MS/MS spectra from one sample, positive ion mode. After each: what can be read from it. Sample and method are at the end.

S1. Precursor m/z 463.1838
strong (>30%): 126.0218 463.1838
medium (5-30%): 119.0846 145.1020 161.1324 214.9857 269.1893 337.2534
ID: [M+Na]+ of C24H28N2O6; best candidate, uncertain: Diferuloyl putrescine, COc1cc(C=CC(=O)NCCCCNC(=O)C=Cc2ccc(O)c(OC)c2)ccc1O. Likely class: Cinnamic acids and derivatives. This ion alone may not settle the call. Retention time: 222 s.

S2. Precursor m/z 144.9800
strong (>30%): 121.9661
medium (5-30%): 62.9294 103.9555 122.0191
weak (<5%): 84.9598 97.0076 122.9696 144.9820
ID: Reads as inorganic or metal-containing ion. Retention time: 222 s.

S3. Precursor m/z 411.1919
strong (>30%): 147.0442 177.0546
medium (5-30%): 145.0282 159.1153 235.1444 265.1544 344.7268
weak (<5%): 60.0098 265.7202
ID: [M+H]+ of C23H26N2O5, probably COc1cc(C=CC(=O)NCCCCNC(=O)C=Cc2ccc(O)cc2)ccc1O. Likely class: Cinnamic acids and derivatives. Retention time: 223 s.
Ranked candidates for C23H26N2O5 [M+H]+: 71% COc1cc(C=CC(=O)NCCCCNC(=O)C=Cc2ccc(O)cc2)ccc1O; 4% Coumaroyl feruloylputrescine, COc1cc(C=CC(=O)N(CCCCN)C(=O)C=Cc2ccc(O)cc2)ccc1O; 25% something else

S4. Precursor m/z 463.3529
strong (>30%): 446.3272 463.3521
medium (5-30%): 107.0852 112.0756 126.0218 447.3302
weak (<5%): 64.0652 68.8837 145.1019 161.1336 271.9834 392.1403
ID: Losses from the precursor: NH3 to 446.3272. Tentative composition C27H47N2O4+. Retention time: 224 s.

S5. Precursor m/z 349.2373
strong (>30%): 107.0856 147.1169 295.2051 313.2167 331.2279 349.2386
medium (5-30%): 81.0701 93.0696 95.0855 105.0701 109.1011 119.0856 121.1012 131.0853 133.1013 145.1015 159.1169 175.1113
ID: Losses from the precursor: H2O to 331.2279, 2 H2O to 313.2167, 3 H2O to 295.2051. Ion formula C21H33O4+; adduct and structure open. Retention time: 227 s.

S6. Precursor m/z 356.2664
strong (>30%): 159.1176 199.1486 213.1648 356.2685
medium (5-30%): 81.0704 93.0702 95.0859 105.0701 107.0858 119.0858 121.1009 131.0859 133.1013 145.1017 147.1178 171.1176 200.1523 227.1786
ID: Ion formula C24H35O2+; adduct and structure open. Likely class: Steroids and steroid derivatives. The selected precursor is its M+1 isotope peak. Retention time: 228 s.

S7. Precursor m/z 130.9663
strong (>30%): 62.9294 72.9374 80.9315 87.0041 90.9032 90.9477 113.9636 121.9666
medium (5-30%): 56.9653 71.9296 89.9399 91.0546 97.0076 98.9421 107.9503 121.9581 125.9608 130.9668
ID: Reads as inorganic or metal-containing ion. Retention time: 229 s.

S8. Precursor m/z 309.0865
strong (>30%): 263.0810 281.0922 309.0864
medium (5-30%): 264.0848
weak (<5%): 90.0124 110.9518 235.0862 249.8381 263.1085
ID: Losses from the precursor: CO to 281.0922, CH2O2 to 263.0810. [M+H]+ of C17H12N2O4, probably Flazin, O=C(O)c1cc2c([nH]c3ccccc32)c(-c2ccc(CO)o2)n1. Retention time: 229 s.
Ranked candidates for C17H12N2O4 [M+H]+: 74% Flazin, O=C(O)c1cc2c([nH]c3ccccc32)c(-c2ccc(CO)o2)n1; 26% something else

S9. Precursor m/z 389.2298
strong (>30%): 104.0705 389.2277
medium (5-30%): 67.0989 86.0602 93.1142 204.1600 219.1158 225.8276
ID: Tentative composition C21H34NaO5+. A better scan would help confirm this. Some main peaks are unassigned, so the spectrum may be mixed. Retention time: 229 s.

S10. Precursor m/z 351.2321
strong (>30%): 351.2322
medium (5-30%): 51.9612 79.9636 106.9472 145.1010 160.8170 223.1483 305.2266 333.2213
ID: Losses from the precursor: H2O to 333.2213, CH2O2 to 305.2266. Tentative composition C24H31O2+. Retention time: 230 s.
Ranked candidates: 11% CCC12CCC3C4CCC(=O)C=C4C4CC4C3C1C1CC1C21C=CCO1 as [M+H]+; 6% CCC1CC2=CC(=O)CCC2C2CCC3(C)C(C4CC4C34CCC(=O)O4)C12 as [M+H-H2O]+; 4% CC12CCC(=O)C=C1C1(CC1)CC1C3=CCC4(C)CCC(=O)C34CCC12 as [M+H]+; 79% something else

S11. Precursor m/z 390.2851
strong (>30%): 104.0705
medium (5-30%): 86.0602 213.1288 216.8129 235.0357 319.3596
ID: Tentative composition C20H40NO6+. A better scan would help confirm this. Retention time: 232 s.

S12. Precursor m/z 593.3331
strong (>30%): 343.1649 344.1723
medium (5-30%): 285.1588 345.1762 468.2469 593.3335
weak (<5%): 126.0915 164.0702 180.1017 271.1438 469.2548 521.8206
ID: C33H45N4O6+; most likely C33H44N4O6 as [M+H]+. No structure assigned. Likely class: Tetrapyrroles and derivatives. Retention time: 232 s.
Ranked candidates for C33H44N4O6 [M+H]+: 16% CCC1=C(C)C(Cc2[nH]c(C=C3N=C(CC4NC(=O)C(C)C4CC)C(C)=C3CCC(=O)O)c(CCC(=O)O)c2C)NC1=O (in silico); 84% something else

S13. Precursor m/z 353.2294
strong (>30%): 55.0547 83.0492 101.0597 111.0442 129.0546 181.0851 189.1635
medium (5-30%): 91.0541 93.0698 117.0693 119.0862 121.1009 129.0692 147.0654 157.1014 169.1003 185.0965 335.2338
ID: Fragments with one fitting formula: 129.0546 C6H9O3+, 111.0442 C6H7O2+, 101.0597 C5H9O2+, 83.0492 C5H7O+, 55.0547 C4H7+. Tentative formulas, best first: C18H34NaO5+ (score 0.12, explains 87%). Retention time: 234 s.

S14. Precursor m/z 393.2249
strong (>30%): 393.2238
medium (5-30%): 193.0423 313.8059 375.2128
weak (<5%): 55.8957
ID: C20H34NaO6+; most likely C20H34O6 as [M+Na]+. No structure assigned. Retention time: 234 s.
Ranked candidates for C20H34O6 [M+Na]+: 23% grayanotoxin III, CC1(O)CC23CC(O)C4(O)C(CC(O)C4(C)C)C(C)(O)C2CCC1C3O; 11% Kalmanol, CC1(O)CC2(O)CC(O)C3(O)C(CC(O)C3(C)C)C(C)(O)C3CCC1C32; 66% something else

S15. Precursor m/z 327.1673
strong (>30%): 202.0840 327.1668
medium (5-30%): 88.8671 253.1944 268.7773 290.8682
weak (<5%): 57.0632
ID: C17H24N2NaO3+; most likely C17H24N2O3 as [M+Na]+. No structure assigned. Retention time: 236 s.

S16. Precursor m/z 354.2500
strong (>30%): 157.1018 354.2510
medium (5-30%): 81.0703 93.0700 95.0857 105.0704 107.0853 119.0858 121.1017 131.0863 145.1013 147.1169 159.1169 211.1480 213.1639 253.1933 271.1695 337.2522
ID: Fragments with one fitting formula: 159.1169 C12H15+, 119.0858 C9H11+, 105.0704 C8H9+, 93.0700 C7H9+, 81.0703 C6H9+. Retention time: 239 s.

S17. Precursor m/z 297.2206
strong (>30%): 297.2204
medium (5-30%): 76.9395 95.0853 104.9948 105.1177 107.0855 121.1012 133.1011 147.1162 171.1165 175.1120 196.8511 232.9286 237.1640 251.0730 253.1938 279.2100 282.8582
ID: Losses from the precursor: H2O to 279.2100. Tentative composition C21H29O+. Retention time: 239 s.
Ranked candidates: 18% CC=C1CCC2C3CC=C4C=CCCC4(C)C3C(=O)CC12C as [M+H]+; 10% CC(=O)C1=CCC2C3=CC=C4CCCCC4(C)C3CCC12C as [M+H]+; 10% 16-Dehydropregnenolone, CC(=O)C1=CCC2C3CC=C4CC(O)CCC4(C)C3CCC12C as [M+H-H2O]+; 9% CC(=O)C1=CCC2C3CCC4=CCCCC4(C)C3=CCC12C as [M+H]+; 53% something else

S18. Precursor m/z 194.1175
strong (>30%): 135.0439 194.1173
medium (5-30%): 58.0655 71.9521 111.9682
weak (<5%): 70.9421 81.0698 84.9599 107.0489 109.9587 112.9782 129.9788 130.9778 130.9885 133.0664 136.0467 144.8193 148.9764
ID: Losses from the precursor: C3H9N to 135.0439. C11H16NO2+; most likely C11H16NO2 as [M]+. No structure assigned. A better scan would help confirm this. Retention time: 241 s.
Ranked candidates for C11H16NO2 [M]+: 43% (4-carboxyphenyl)methyl-trimethylazanium, C[N+](C)(C)Cc1ccc(C(=O)O)cc1; 3% (3-carboxyphenyl)methyl-trimethylazanium, C[N+](C)(C)Cc1cccc(C(=O)O)c1; 54% something else

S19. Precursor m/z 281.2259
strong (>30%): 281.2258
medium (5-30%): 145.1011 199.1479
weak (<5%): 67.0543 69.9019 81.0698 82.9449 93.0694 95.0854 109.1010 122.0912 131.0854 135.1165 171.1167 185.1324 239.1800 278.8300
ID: Losses from the precursor: C3H6 to 239.1800. Tentative composition C21H29+. Retention time: 242 s.

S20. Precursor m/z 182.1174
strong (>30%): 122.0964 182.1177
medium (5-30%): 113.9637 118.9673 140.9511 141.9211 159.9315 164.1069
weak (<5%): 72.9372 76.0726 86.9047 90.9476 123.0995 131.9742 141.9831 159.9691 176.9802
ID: Losses from the precursor: H2O to 164.1069, C2H4O2 to 122.0964. C10H16NO2+; most likely C10H15NO2 as [M+H]+. No structure assigned. A better scan would help confirm this. Retention time: 247 s.

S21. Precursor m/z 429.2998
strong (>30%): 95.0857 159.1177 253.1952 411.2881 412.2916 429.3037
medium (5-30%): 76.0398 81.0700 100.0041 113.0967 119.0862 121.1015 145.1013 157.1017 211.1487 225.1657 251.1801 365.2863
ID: Fragments with one fitting formula: 157.1017 C12H13+, 145.1013 C11H13+, 95.0857 C7H11+, 81.0700 C6H9+, 76.0398 C2H6NO2+. Retention time: 247 s.

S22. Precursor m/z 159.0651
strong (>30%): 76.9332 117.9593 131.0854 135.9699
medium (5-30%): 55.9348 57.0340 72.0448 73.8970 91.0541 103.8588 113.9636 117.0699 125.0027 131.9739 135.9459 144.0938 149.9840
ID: Tentative composition C7H11O4+. A better scan would help confirm this. Retention time: 249 s.

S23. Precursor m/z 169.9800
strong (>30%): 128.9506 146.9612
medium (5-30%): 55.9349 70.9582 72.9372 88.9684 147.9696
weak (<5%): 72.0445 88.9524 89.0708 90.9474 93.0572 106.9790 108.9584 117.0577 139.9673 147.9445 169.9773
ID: Reads as inorganic or metal-containing ion. Retention time: 250 s.

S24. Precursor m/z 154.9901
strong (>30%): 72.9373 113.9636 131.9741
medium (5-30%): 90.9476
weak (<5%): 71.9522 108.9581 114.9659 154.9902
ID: Reads as inorganic or metal-containing ion. Retention time: 251 s.

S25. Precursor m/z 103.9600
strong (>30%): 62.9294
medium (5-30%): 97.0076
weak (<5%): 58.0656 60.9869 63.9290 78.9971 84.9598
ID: Reads as inorganic or metal-containing ion. Retention time: 253 s.

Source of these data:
Organism or sample type: Rattus norvegicus
MS platform: Q Exactive
Sample: method: C18 reverse phase, positive mode, Q Exactive; extract: 50% MeOH; setting: site MI; material: cecum
Title: CMI - SEED - Cecum Metabolomics
Repository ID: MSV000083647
